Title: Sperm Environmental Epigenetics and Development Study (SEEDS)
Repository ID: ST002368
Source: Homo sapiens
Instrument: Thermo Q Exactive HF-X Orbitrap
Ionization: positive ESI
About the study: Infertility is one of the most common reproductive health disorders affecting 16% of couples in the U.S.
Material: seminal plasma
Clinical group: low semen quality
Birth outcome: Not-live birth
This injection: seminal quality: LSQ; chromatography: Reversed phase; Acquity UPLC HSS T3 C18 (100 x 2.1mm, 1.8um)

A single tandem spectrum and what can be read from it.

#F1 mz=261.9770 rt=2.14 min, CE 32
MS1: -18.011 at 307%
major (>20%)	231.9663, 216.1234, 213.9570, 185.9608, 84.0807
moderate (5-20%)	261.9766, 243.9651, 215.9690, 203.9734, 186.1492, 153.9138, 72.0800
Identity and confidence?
Likely inorganic or metal-containing ion. (p = 0.65)
